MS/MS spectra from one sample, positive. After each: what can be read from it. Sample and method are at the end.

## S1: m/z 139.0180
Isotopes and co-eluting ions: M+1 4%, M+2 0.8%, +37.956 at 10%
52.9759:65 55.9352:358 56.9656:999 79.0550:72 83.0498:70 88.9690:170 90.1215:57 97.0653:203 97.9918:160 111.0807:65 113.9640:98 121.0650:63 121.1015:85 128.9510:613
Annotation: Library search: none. No confident formula. It comes off at 3.8 min. Energy setting: 35.

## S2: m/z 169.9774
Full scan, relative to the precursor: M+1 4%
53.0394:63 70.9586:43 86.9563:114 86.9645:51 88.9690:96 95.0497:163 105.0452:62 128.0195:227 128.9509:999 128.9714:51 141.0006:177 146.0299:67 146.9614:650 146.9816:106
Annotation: Reads as iron adduct ion (FeC4H6N2O2+). Estimated probability 0.85. It comes off at 3.8 min. Energy setting: 35.

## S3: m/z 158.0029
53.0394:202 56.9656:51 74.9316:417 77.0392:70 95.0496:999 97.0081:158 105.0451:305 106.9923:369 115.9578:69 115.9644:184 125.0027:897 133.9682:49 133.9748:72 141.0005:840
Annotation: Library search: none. No confident formula. The spectrum may be mixed. It comes off at 3.8 min. Energy setting: 35.

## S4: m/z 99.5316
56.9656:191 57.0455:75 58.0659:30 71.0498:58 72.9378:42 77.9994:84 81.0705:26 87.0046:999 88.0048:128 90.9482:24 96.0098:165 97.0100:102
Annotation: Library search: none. No confident formula. The spectrum may be mixed. It comes off at 3.8 min. Energy setting: 35.

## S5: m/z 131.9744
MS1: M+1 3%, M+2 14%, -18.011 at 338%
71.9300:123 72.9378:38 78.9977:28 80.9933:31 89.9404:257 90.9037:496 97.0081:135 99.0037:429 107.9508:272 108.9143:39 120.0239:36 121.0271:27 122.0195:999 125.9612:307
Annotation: Likely inorganic or metal-containing ion. Estimated probability 0.80. It comes off at 3.8 min. Energy setting: 35.

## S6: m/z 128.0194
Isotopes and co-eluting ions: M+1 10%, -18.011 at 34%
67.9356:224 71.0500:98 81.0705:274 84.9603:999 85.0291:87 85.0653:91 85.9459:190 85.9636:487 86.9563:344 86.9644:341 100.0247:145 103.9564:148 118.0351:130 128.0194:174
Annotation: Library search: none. No confident formula. Mass differences fit CO to 100.0247. It comes off at 3.8 min. Energy setting: 35.

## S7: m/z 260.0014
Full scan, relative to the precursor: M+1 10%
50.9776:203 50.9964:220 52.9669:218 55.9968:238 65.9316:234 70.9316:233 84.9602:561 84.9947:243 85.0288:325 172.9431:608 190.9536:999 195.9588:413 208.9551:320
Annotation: Likely inorganic or metal-containing ion. Estimated probability 0.65. It comes off at 3.9 min. Energy setting: 35.

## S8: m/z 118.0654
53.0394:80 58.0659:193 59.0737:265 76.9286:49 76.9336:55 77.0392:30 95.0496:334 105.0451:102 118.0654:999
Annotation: The ion is C8H8N+. The spectrum may be mixed. It comes off at 3.8 min. Energy setting: 35.

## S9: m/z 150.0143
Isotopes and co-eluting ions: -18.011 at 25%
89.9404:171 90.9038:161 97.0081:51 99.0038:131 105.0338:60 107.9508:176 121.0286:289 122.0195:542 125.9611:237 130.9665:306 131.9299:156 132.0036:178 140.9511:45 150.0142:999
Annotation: Likely inorganic or metal-containing ion. Estimated probability 0.80. It comes off at 3.9 min. Energy setting: 35.

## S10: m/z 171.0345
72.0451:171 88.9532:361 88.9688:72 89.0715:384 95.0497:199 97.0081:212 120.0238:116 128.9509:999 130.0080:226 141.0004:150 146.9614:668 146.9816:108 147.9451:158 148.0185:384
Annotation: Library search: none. No confident formula. The spectrum may be mixed. It comes off at 3.9 min. Energy setting: 35.

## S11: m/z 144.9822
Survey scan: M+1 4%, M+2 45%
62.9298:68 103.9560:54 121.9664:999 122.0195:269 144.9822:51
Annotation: Likely inorganic or metal-containing ion. Estimated probability 0.80. It comes off at 3.8 min. Energy setting: 35.

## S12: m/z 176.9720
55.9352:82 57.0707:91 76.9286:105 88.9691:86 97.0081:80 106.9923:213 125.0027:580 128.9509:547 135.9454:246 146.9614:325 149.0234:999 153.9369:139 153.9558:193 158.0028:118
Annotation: Reads as iron adduct ion (FeC3H7NO4+). Estimated probability 0.95. The spectrum may be mixed. It comes off at 3.9 min. Energy setting: 35.

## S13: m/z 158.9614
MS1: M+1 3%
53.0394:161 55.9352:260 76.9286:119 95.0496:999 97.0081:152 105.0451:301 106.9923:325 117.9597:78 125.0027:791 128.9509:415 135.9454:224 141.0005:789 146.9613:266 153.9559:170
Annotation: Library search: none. No confident formula. Mass differences fit CH2O to 128.9509. It comes off at 3.8 min. Energy setting: 35.

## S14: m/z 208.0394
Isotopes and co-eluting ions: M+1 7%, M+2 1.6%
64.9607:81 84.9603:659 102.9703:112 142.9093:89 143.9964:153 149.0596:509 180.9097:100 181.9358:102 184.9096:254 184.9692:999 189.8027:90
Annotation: Likely inorganic or metal-containing ion. Estimated probability 0.80. It comes off at 3.8 min. Energy setting: 35.

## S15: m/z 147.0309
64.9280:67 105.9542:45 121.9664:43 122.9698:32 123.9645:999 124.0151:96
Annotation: Likely inorganic or metal-containing ion. Estimated probability 0.80. The spectrum may be mixed. It comes off at 3.8 min. Energy setting: 35.

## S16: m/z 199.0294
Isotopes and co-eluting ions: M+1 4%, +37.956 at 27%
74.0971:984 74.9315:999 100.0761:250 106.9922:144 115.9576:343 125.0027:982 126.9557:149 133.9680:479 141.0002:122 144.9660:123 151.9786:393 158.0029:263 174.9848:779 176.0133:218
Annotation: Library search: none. No confident formula. It comes off at 3.8 min. Energy setting: 35.

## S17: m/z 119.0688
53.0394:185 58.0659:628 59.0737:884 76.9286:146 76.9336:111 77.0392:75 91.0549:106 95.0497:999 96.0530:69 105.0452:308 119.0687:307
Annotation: The ion is C8H8N+. What was isolated is the M+1 isotope of that ion. The spectrum may be mixed. It comes off at 3.8 min. Energy setting: 35.

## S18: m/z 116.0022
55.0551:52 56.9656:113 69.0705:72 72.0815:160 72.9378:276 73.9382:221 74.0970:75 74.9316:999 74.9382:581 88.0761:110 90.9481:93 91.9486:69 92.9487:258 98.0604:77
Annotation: Likely inorganic or metal-containing ion. Estimated probability 0.80. The spectrum may be mixed. It comes off at 3.8 min. Energy setting: 35.

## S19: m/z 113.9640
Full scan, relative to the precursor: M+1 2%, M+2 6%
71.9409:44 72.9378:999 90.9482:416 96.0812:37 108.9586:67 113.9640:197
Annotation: Reads as iron adduct ion (FeC2H4NO+). Estimated probability 0.97. It comes off at 3.8 min. Energy setting: 35.

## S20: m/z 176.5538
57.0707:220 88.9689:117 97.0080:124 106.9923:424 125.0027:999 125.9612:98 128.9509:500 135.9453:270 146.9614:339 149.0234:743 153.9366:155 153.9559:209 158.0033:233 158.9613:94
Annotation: Likely inorganic or metal-containing ion. A better scan would help confirm this. Estimated probability 0.78. The spectrum may be mixed. It comes off at 3.8 min. Energy setting: 35.

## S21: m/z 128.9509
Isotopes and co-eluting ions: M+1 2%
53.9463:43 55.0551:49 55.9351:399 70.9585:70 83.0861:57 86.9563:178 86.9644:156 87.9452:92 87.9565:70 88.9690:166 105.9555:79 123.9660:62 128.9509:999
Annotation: Likely inorganic or metal-containing ion. Estimated probability 0.80. It comes off at 3.8 min. Energy setting: 35.

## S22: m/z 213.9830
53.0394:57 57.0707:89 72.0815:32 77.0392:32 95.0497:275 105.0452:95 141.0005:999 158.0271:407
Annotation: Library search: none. No confident formula. The spectrum may be mixed. It comes off at 3.8 min. Energy setting: 35.

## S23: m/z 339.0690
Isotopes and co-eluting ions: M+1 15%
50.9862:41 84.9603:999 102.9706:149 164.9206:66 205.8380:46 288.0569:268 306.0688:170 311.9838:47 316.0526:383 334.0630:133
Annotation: Likely inorganic or metal-containing ion. A better scan would help confirm this. Estimated probability 0.78. It comes off at 3.9 min. Energy setting: 35.

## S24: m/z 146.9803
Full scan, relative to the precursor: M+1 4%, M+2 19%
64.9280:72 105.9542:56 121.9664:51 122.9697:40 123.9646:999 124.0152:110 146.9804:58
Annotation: Likely inorganic or metal-containing ion. Estimated probability 0.80. It comes off at 3.8 min. Energy setting: 35.

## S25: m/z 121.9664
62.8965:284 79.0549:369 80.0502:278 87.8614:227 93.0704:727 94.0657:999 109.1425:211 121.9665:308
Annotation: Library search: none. No confident formula. The spectrum may be mixed. It comes off at 3.8 min. Energy setting: 35.

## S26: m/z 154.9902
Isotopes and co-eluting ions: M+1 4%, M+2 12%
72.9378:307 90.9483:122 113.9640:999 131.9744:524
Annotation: Likely inorganic or metal-containing ion. Estimated probability 0.80. It comes off at 3.9 min. Energy setting: 35.

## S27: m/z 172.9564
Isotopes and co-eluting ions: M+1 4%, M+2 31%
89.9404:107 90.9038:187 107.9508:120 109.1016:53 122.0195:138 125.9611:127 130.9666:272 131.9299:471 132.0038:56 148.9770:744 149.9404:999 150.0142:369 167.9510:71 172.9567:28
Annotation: Likely inorganic or metal-containing ion. Estimated probability 0.80. It comes off at 3.8 min. Energy setting: 35.

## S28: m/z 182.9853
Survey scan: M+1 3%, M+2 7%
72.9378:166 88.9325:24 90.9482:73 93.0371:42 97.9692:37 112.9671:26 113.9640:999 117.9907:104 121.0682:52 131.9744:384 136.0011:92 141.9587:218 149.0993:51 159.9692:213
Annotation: Likely inorganic or metal-containing ion. Estimated probability 0.80. It comes off at 3.8 min. Energy setting: 35.

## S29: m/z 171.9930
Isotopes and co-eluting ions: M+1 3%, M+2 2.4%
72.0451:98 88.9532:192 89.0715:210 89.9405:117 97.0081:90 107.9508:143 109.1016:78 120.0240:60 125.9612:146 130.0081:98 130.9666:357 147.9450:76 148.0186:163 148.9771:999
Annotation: Reads as iron adduct ion (FeC4H8N2O2+). Estimated probability 0.96. It comes off at 3.8 min. Energy setting: 35.

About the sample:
Acquired on: Thermo Q Exactive HF hybrid Orbitrap
Run type: pooled QC
Sample: material: Phytoplankton
Data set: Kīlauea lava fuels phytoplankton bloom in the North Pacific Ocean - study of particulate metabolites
